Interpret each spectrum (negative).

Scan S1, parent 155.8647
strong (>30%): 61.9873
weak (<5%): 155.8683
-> Likely inorganic or metal-containing ion. A better scan would help confirm this. (p = 0.78) The spectrum may be mixed. Retention 7.4 min. Collision energy 40.

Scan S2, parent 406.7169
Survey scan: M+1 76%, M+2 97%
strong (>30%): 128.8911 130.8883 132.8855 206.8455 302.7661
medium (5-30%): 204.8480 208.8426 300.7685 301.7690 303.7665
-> Likely inorganic or metal-containing ion. (p = 0.80). Retention 7.4 min. Collision energy 40.

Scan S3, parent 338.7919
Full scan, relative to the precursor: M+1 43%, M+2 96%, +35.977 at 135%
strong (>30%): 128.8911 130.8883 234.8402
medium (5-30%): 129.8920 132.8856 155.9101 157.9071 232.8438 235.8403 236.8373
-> Likely inorganic or metal-containing ion. (p = 0.80). Retention 7.4 min. Collision energy 40.

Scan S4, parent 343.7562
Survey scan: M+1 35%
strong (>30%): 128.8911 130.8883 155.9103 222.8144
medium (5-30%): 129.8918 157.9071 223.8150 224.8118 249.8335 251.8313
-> Likely inorganic or metal-containing ion. (p = 0.80). Retention 7.4 min. Collision energy 40.

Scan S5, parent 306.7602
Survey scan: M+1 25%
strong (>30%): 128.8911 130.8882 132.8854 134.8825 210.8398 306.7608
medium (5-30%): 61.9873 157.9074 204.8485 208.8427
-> Likely inorganic or metal-containing ion. (p = 0.80). Retention 7.4 min. Collision energy 40.

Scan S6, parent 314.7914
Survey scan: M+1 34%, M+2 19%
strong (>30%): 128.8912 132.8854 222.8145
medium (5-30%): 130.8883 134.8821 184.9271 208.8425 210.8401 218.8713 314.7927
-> Likely inorganic or metal-containing ion. (p = 0.80). Retention 7.4 min. Collision energy 40.

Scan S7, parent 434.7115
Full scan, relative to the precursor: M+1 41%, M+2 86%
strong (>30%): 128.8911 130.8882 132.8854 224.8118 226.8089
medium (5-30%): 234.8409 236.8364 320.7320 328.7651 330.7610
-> Likely inorganic or metal-containing ion. (p = 0.80). Retention 7.4 min. Collision energy 40.

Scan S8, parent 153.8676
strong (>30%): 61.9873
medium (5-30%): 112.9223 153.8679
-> Likely inorganic or metal-containing ion. A better scan would help confirm this. (p = 0.78). Retention 7.4 min. Collision energy 40.

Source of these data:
Organism or sample type: Homo sapiens
MS platform: Thermo Orbitrap Exploris 120
Material: whole blood
Method: negative ion mode, C18
Run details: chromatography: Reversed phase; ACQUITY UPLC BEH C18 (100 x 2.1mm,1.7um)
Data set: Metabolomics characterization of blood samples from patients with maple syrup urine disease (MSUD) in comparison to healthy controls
